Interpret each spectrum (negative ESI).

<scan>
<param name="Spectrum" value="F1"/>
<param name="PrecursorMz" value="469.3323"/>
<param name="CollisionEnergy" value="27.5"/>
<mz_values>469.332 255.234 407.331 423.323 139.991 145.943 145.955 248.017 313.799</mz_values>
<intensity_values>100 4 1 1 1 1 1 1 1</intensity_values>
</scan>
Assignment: Composition C30H45O4-; not identified further.

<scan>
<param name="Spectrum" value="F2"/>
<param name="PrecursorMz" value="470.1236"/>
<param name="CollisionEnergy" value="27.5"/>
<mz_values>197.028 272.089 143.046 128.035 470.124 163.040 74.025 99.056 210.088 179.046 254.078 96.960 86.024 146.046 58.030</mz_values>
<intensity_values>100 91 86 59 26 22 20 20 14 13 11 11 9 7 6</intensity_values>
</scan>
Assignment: Candidate ion formulas, none certain: C19H24N3O9S- (score 0.57, explains 92%). The first would be C19H25N3O9S as [M-H]-. If C19H24N3O9S-: fragments: 272.089 C10H14N3O6-, 254.078 C10H12N3O5-, 210.088 C9H12N3O3-, 197.028 C9H9O3S-, 179.046 C8H7N2O3-, 163.040 C9H7O3-, 146.046 C5H8NO4-, 143.046 C5H7N2O3-, 128.035 C5H6NO3-, 99.056 C4H7N2O-, 96.960 HO4S-, 86.024 C3H4NO2-, 74.025 C2H4NO2-, 58.030 C2H4NO-. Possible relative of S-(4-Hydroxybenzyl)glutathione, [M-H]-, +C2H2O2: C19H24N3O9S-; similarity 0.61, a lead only.

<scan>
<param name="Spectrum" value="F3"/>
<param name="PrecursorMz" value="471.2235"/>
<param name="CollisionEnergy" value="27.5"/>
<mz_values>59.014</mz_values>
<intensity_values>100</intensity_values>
<label>"C2H3O2-"</label>
</scan>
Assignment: Likely formula C23H36O10 ([M-H]-, ion C23H35O10-).

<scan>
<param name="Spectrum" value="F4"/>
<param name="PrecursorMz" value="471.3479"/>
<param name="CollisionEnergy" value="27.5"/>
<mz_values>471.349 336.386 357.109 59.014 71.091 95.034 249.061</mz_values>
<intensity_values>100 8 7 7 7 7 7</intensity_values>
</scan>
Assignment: Ion formula probably C30H47O4-.

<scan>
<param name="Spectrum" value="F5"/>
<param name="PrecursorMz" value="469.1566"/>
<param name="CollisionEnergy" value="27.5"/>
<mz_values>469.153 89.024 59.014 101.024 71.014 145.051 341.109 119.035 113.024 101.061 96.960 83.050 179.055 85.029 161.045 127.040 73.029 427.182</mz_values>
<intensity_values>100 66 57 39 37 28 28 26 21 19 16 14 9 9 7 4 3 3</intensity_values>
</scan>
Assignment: Mass differences fit C12H20O10 to 145.051. Small ions: 127.040 C6H7O3-, 113.024 C5H5O3-, 101.061 C5H9O2-, 101.024 C4H5O3-, 89.024 C3H5O3-, 85.029 C4H5O2-, 83.050 C5H7O-, 71.014 C3H3O2-, 59.014 C2H3O2-. Often a marker: 113.024 (hexuronic acid or hexose fragment), 89.024 (lactate); isomers are possible.

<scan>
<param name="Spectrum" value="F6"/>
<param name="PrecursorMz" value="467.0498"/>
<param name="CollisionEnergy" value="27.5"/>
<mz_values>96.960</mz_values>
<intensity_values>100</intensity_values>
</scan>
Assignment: Reads as inorganic or metal-containing ion.

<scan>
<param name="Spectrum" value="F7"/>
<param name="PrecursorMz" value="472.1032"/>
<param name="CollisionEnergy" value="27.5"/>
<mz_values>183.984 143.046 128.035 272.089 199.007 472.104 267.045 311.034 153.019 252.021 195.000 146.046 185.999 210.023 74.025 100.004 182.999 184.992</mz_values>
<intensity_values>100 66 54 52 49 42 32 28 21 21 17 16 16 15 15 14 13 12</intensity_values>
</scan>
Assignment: Small ions: 143.046 C5H7N2O3-, 128.035 C5H6NO3-, 100.004 C3H2NO3-, 74.025 C2H4NO2-.

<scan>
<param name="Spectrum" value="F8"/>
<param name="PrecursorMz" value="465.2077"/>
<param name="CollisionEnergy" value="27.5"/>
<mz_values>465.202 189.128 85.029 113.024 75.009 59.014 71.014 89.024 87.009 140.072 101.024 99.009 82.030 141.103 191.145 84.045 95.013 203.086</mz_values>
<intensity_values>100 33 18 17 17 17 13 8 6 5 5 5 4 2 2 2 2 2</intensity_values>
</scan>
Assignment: Small ions: 140.072 C7H10NO2-, 113.024 C5H5O3-, 101.024 C4H5O3-, 99.009 C4H3O3-, 89.024 C3H5O3-, 87.009 C3H3O3-, 85.029 C4H5O2-, 84.045 C4H6NO-, 82.030 C4H4NO-, 75.009 C2H3O3-, 71.014 C3H3O2-, 59.014 C2H3O2-. Often a marker: 113.024 (hexuronic acid or hexose fragment), 89.024 (lactate); isomers are possible.

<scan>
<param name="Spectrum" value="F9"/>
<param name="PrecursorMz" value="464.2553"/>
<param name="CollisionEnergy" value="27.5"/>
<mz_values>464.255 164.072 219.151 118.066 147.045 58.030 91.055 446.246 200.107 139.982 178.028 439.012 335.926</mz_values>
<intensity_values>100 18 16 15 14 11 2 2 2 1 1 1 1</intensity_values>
<label>"C27H34N3O4- precursor" "C9H10NO2-" "C13H19N2O-" "C8H8N-" "C9H7O2-" "C2H4NO-" "C7H7-" "C27H32N3O3- loss of H2O" "" "" "" "" ""</label>
</scan>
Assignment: Likely formula C27H35N3O4 ([M-H]-, ion C27H34N3O4-).

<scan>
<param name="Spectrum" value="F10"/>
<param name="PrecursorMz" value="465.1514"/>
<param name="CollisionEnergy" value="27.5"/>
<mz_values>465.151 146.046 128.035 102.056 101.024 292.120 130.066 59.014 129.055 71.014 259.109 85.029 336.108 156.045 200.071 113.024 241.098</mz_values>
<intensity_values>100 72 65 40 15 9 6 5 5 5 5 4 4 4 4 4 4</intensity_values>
<label>"C21H25N2O10- precursor" "C5H8NO4-" "C5H6NO3-" "C4H8NO2-" "C4H5O3-" "C15H18NO5-" "C9H8N-" "C2H3O2-" "C6H9O3-" "C3H3O2-" "C14H15N2O3-" "C4H5O2-" "" "C10H6NO-" "C12H10NO2-" "C5H5O3-" "C14H13N2O2-"</label>
</scan>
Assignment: [M-H]- of C21H26N2O10; best candidate, uncertain: O=C(O)CCC(NC(=O)Cc1cn(C2OC(CO)C(O)C(O)C2O)c2ccccc12)C(=O)O. Likely class: Carboxylic acids and derivatives.
Possible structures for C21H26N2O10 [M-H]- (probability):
- 0.52 O=C(O)CCC(NC(=O)Cc1cn(C2OC(CO)C(O)C(O)C2O)c2ccccc12)C(=O)O
- 0.48 other

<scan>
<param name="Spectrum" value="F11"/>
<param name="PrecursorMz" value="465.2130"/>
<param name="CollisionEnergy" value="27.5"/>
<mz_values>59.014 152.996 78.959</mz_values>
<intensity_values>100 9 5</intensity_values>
<label>"C2H3O2-" "" ""</label>
</scan>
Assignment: Likely formula C24H34O9 ([M-H]-, ion C24H33O9-).

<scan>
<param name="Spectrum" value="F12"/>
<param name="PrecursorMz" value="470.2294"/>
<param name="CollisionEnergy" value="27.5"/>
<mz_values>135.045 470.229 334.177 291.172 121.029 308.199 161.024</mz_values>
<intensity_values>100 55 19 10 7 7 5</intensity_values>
<label>"C8H7O2-" "C25H32N3O6- precursor" "C17H24N3O4-" "C16H23N2O3-" "C7H5O2-" "C16H26N3O3-" "C9H5O3-"</label>
</scan>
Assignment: Tentatively O=C(C=Cc1ccc(O)c(O)c1)NCCCNCCCCNC(=O)CCc1ccc(O)c(O)c1 or a related isomer (C25H33N3O6, [M-H]-).
Possible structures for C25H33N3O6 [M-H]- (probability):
- 0.41 O=C(C=Cc1ccc(O)c(O)c1)NCCCNCCCCNC(=O)CCc1ccc(O)c(O)c1
- 0.59 other

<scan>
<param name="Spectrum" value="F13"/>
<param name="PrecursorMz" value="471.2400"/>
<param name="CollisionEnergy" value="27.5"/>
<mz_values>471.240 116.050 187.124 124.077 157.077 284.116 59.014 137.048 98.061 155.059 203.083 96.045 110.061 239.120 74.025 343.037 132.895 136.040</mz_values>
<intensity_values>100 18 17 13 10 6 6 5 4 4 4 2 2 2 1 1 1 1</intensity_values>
<label>"C28H31N4O3- precursor" "C8H6N-" "C12H15N2-" "C7H10NO-" "C10H9N2-" "C16H16N2O3-•" "C2H3O2-" "C7H7NO2-•" "C5H8NO-" "" "C11H11N2O2-" "C5H6NO-" "C6H8NO-" "C15H15N2O-" "C2H4NO2-" "" "" "C7H6NO2-"</label>
</scan>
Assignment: Likely formula C28H32N4O3 ([M-H]-, ion C28H31N4O3-).

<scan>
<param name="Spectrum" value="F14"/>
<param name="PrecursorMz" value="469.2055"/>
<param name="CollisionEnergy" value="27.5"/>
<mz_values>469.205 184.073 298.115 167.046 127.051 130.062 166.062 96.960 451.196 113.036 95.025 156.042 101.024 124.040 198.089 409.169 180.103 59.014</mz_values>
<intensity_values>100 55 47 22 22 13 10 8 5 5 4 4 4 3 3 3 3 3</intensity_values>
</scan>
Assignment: Small ions: 127.051 C5H7N2O2-, 113.036 C4H5N2O2-, 101.024 C4H5O3-, 95.025 C4H3N2O-, 59.014 C2H3O2-. Candidate ion formulas, none certain: C19H29N6O8- (score 0.39, explains 89%).

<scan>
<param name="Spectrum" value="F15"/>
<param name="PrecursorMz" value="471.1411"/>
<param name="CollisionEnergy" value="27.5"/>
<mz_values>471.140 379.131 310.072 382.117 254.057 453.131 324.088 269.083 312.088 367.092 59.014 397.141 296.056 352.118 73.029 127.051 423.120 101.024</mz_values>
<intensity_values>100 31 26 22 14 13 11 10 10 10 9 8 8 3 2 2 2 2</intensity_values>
<label>"C23H23N2O9- precursor" "C21H19N2O5- loss of C2H4O4" "C17H12NO5-" "C20H18N2O6-•" "" "C23H21N2O8- loss of H2O" "C18H14NO5-" "C16H13O4-" "C17H14NO5-" "C16H17NO9-•" "C2H3O2-" "C21H21N2O6- loss of C2H2O3" "" "" "C3H5O2-" "C5H7N2O2-" "C22H19N2O7- loss of CH4O2" "C4H5O3-"</label>
</scan>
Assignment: Ion formula probably C23H23N2O9-.

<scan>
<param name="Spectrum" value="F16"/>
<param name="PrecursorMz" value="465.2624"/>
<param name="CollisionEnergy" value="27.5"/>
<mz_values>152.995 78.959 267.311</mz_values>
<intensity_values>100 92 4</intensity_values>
<label>"C3H6O5P-" "O3P-" ""</label>
</scan>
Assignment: Likely formula C22H43O8P ([M-H]-, ion C22H42O8P-).

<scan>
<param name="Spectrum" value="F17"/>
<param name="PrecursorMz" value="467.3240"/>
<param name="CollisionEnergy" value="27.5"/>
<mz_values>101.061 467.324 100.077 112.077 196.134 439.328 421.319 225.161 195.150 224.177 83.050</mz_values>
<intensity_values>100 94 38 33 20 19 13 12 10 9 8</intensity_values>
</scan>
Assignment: Mass differences fit CH2O2 to 421.319. Candidate ion formulas, none certain: C24H43N4O5- (score 0.83, explains 81%). If C24H43N4O5-: peaks explained: 421.319 C23H41N4O3-, 225.161 C12H21N2O2-, 224.177 C12H22N3O-, 196.134 C11H18NO2-, 195.150 C11H19N2O-, 112.077 C6H10NO-, 101.061 C5H9O2-, 100.077 C5H10NO-, 83.050 C5H7O-.

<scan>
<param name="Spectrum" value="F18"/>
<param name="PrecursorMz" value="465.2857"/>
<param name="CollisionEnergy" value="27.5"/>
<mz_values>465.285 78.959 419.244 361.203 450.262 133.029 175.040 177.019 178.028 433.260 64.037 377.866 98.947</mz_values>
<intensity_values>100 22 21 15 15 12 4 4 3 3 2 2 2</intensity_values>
<label>"C26H41O7- precursor" "" "C24H35O6- loss of C2H6O" "C21H29O5-" "C25H38O7-•" "C8H5O2-" "C10H7O3-" "" "C9H6O4-•" "C25H37O6- loss of CH4O" "" "" ""</label>
</scan>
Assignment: Ion formula probably C26H41O7-.

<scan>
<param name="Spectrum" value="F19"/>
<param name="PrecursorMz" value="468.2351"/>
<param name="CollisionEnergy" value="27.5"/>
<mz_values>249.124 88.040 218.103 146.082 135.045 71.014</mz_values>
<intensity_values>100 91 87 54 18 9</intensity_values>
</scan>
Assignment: Candidate ion formulas, none certain: C22H34N3O8- (score 0.66, explains 95%). The first would be C22H35N3O8 as [M-H]-. If C22H34N3O8-: assigned ions: 249.124 C13H17N2O3-, 218.103 C9H16NO5-, 146.082 C6H12NO3-, 135.045 C8H7O2-, 88.040 C3H6NO2-, 71.014 C3H3O2-.

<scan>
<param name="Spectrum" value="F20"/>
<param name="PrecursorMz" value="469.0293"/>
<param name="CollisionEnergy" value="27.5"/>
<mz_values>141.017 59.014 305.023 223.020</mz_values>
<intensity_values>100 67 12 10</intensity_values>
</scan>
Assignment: Likely salt cluster ion: C12H18O12Na5-.

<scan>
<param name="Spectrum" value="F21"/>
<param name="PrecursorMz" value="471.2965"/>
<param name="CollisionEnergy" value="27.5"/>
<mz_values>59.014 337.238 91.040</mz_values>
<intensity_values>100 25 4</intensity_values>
<label>"C2H3O2-" "C20H33O4-" "C3H7O3-"</label>
</scan>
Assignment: Ion formula probably C25H43O8-.

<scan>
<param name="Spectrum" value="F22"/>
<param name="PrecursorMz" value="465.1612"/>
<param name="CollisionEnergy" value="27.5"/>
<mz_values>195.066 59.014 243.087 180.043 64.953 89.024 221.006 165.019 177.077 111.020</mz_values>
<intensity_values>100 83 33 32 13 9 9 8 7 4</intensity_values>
<label>"C10H11O4-" "C2H3O2-" "C11H15O6-" "C9H8O4-•" "" "C3H5O3-" "" "C8H5O4-" "C7H13O5-" ""</label>
</scan>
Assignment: Tentatively COc1cc(C(O)C(O)CO)cc(OC)c1OC1OC(CO)C(O)C(O)C1O or a related isomer (C17H26O11, [M+CH3COO]-).
Possible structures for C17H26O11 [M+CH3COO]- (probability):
- 0.55 COc1cc(C(O)C(O)CO)cc(OC)c1OC1OC(CO)C(O)C(O)C1O
- 0.45 other

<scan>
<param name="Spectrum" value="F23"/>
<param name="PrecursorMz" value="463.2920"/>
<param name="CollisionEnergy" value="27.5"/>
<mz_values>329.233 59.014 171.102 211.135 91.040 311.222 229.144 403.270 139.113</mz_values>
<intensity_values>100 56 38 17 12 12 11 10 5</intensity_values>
<label>"C18H33O5-" "C2H3O2-" "C9H15O3-" "C12H19O3-" "C3H7O3-" "C18H31O4-" "C12H21O4-" "C21H39O7- loss of C2H4O2" "C9H15O-"</label>
</scan>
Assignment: Tentatively the lipid MG 18:1;O3 (C21H40O7, [M+CH3COO]-).

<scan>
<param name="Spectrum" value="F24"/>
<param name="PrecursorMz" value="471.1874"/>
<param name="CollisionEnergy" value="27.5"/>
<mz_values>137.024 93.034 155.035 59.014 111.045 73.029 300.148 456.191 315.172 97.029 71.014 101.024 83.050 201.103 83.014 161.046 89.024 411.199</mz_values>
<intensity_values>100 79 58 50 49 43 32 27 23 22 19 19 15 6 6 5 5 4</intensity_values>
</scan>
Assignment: Small ions: 155.035 C7H7O4-, 111.045 C6H7O2-, 101.024 C4H5O3-, 93.034 C6H5O-, 83.050 C5H7O-, 83.014 C4H3O2-, 73.029 C3H5O2-, 71.014 C3H3O2-, 59.014 C2H3O2-. Often a marker: 93.034 (phenolate); isomers are possible.

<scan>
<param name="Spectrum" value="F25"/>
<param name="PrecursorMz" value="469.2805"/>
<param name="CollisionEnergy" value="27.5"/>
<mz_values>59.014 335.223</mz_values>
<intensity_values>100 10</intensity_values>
<label>"C2H3O2-" "C20H31O4-"</label>
</scan>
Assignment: Ion formula probably C25H41O8-.

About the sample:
Source given for the study: Selaginella moellendorffii
Mass spectrometer: Q Exactive
Project: Reference metabolome of Selaginella moellendorffii, several tissues, redundant spectra removed
